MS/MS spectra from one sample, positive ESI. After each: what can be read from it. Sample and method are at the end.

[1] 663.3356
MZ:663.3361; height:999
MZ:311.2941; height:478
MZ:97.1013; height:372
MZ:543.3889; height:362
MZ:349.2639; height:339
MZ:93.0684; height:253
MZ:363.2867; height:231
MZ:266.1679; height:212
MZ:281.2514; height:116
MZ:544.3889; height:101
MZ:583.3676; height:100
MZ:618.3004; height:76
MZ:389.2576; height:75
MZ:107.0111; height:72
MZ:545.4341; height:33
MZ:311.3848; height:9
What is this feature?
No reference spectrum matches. No confident formula. Mass differences fit HPO3 to 583.3676. By mass alone: 97.1013 C7H13+. Retention 688 s.

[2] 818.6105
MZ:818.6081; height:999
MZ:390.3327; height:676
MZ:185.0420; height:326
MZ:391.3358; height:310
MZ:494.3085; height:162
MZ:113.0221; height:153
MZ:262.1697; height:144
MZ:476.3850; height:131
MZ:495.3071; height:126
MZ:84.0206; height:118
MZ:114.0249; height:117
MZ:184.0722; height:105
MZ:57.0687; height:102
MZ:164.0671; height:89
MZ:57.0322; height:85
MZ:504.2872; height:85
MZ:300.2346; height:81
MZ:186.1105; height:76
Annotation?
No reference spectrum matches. No confident formula. By mass alone: 113.0221 C5H5O3+, 57.0687 C4H9+. Retention 690 s.

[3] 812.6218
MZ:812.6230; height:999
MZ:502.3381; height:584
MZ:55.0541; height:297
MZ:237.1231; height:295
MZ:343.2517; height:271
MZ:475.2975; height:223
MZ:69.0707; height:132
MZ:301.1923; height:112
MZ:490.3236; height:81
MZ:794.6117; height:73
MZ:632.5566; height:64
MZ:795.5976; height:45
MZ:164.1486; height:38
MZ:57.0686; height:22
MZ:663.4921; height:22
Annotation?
C44H87NNaO10+; most likely C44H87NO10 as [M+Na]+. No structure assigned. A better scan would help confirm this. Retention 685 s.
Peaks: m/z 812.6230 C44H87NNaO10+ precursor | m/z 795.5976 C44H84NaO10+ loss of NH3 | m/z 794.6117 C44H85NNaO9+ loss of H2O | m/z 632.5566 C38H75NNaO4+ loss of C6H12O6 | m/z 502.3381 C26H48NO8+ | m/z 55.0541 C4H7+

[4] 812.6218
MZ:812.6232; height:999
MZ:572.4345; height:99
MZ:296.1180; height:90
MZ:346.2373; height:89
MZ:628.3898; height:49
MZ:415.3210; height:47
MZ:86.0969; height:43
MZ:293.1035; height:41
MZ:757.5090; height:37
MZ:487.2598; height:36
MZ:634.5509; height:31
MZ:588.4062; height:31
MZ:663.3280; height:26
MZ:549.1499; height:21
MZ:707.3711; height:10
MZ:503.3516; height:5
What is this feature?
Best ion formula, uncertain: C44H87NNaO10+. A better scan would help confirm this. Retention 689 s.

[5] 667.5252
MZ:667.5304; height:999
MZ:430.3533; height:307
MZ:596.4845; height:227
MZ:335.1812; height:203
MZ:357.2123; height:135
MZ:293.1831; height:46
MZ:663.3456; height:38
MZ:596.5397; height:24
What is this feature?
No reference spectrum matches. Candidate ion formulas, none certain: C38H71N2O7+ (86% of fragment height). Retention 695 s.

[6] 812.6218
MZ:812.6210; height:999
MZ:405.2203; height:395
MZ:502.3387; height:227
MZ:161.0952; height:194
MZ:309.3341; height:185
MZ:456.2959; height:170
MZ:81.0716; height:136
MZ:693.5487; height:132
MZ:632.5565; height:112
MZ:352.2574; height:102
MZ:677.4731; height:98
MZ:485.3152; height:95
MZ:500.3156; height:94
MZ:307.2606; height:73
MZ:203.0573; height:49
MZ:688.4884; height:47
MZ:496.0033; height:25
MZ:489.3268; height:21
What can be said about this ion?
Best ion formula, uncertain: C44H87NNaO10+. Retention 689 s.
Peaks: m/z 812.6210 C44H87NNaO10+ precursor | m/z 693.5487 C38H77O10+ loss of C6H10NNa | m/z 632.5565 C38H75NNaO4+ loss of C6H12O6 | m/z 502.3387 C26H48NO8+ | m/z 500.3156 C24H47NNaO8+ | m/z 203.0573 C11H9NO3+• | m/z 161.0952 C11H13O+

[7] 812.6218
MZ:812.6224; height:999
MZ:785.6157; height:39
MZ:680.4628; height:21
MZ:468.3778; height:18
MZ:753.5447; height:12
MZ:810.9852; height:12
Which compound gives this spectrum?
Best ion formula, uncertain: C44H87NNaO10+. A better scan would help confirm this. Retention 685 s.

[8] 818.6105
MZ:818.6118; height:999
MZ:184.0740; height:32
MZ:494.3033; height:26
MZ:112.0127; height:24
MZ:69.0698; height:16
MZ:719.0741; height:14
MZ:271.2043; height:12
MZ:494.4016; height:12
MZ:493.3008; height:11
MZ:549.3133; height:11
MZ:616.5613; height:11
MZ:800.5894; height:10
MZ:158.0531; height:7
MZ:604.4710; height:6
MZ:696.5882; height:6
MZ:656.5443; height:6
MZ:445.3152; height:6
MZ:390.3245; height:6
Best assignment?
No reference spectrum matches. No confident formula. By mass alone: 69.0698 C5H9+. Retention 686 s.

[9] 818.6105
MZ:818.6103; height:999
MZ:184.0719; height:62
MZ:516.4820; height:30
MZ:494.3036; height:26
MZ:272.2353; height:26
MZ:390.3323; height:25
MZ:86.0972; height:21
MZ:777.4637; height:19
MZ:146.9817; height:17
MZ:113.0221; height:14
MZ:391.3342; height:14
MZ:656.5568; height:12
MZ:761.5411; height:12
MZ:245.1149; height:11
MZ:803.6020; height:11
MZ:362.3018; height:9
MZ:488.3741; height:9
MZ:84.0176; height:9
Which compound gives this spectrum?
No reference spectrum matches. No confident formula. Mass differences fit C6H10O5 to 656.5568. By mass alone: 113.0221 C5H5O3+. Retention 690 s.

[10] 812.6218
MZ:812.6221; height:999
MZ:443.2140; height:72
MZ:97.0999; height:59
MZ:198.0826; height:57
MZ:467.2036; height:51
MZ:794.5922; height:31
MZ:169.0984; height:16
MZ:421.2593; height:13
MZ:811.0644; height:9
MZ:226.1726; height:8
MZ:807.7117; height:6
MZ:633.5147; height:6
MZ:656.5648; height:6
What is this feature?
Best ion formula, uncertain: C44H87NNaO10+. A better scan would help confirm this. Retention 685 s.

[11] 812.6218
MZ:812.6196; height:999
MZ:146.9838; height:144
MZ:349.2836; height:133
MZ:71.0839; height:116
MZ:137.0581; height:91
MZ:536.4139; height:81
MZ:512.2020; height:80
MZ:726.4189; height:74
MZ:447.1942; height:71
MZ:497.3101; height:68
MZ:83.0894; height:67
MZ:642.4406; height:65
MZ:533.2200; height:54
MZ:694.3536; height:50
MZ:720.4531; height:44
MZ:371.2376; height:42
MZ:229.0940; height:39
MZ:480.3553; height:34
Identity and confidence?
Best ion formula, uncertain: C44H87NNaO10+. A better scan would help confirm this. Retention 693 s.

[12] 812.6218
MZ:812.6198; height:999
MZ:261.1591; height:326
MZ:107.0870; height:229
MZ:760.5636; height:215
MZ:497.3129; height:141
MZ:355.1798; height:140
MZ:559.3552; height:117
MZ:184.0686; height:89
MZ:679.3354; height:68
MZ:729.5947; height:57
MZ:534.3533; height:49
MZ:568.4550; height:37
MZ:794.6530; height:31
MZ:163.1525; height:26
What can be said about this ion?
Best ion formula, uncertain: C44H87NNaO10+. A better scan would help confirm this. Retention 693 s.

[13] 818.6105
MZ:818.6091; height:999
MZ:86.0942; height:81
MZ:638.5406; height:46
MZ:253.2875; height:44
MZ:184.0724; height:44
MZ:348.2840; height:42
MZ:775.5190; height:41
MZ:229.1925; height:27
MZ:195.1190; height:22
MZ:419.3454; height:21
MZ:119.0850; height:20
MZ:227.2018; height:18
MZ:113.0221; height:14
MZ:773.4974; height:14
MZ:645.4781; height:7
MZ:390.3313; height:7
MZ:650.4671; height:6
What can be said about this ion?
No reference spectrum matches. No confident formula. By mass alone: 119.0850 C9H11+, 113.0221 C5H5O3+. Retention 692 s.

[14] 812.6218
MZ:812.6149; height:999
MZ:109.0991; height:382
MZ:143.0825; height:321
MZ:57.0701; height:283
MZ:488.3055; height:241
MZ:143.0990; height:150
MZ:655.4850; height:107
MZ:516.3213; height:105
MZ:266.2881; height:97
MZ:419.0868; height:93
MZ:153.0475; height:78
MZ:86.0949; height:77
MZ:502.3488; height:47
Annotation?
Tentatively the lipid HexCer 38:0;O4 (C44H87NO10, [M+Na]+). A better scan would help confirm this. Retention 693 s.
Peaks: m/z 812.6149 C44H87NNaO10+ precursor | m/z 57.0701 C4H9+

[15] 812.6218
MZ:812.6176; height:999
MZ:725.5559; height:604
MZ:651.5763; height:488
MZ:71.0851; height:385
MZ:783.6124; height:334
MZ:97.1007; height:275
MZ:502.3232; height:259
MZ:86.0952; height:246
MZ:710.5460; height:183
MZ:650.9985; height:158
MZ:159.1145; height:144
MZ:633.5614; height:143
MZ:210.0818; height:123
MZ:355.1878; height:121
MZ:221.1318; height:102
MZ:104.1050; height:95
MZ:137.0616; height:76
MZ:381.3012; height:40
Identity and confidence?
Tentatively the lipid HexCer 38:0;O4 (C44H87NO10, [M+Na]+). A better scan would help confirm this. Retention 691 s.
Peaks: m/z 812.6176 C44H87NNaO10+ precursor | m/z 633.5614 C37H77O7+ loss of C7H10NNaO3 | m/z 221.1318 C17H17+ | m/z 97.1007 C7H13+ | m/z 86.0952 C5H12N+ | m/z 71.0851 C5H11+

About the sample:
Sample origin: Tunicata
MS platform: 6545 Q-TOF LC/MS
Preparation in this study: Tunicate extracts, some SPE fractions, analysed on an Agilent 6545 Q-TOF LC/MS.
Method: Agilent 6545 Q-TOF LC/MS
Material: tunicate
Dataset: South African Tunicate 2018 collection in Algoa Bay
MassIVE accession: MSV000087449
